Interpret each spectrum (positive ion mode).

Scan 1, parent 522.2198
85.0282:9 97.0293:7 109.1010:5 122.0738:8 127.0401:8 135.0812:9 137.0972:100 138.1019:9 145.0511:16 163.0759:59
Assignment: Ion formula probably C22H36NO13+. Confidence 0.57. Eluted at 1.9 min.
Annotated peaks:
  85.0282 = C4H5O2+
  97.0293 = C5H5O2+
  109.1010 = C8H13+
  127.0401 = C6H7O3+
  135.0812 = C9H11O+
  137.0972 = C9H13O+
  145.0511 = C6H9O4+
  163.0759 = C10H11O2+

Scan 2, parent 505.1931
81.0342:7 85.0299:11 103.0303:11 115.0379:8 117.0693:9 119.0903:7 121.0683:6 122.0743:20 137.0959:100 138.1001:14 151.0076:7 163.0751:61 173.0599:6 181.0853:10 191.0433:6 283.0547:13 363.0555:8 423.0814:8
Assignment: Ion formula probably C22H33O13+. Confidence 0.53. Eluted at 1.9 min.
Annotated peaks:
  81.0342 = C5H5O+
  85.0299 = C4H5O2+
  115.0379 = C5H7O3+
  117.0693 = C9H9+
  137.0959 = C9H13O+
  163.0751 = C10H11O2+
  173.0599 = C11H9O2+
  181.0853 = C10H13O3+
  363.0555 = C13H15O12+

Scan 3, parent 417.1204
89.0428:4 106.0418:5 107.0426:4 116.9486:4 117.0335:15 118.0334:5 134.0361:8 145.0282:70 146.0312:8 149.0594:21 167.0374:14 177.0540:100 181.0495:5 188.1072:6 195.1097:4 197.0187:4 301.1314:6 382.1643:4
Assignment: Ion formula probably C21H21O9+. Confidence 0.52. Eluted at 2.3 min.
Annotated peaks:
  117.0335 = C8H5O+
  145.0282 = C9H5O2+
  149.0594 = C9H9O2+
  177.0540 = C10H9O3+
  181.0495 = C9H9O4+

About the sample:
Instrument: Maxis II HD Bruker q-TOF
Preparation in this study: Pooled pure compounds per plate column, analysed by LC-ESI-MS/MS on a Maxis II HD Bruker q-TOF in positive mode with one LC method.
Study design: A spectral library of natural product standards from the NIH NGC collection, analysed by untargeted LC-MS/MS in positive ionization mode. Each run is a pooled well of pure compounds from a 96-well plate, so there are no experimental groups to compare.
Run type: standard
Title: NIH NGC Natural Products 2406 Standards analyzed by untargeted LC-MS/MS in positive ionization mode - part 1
Tags: Natural Products, NIH, Standards, Spectral libraries, Pure compounds
Accession: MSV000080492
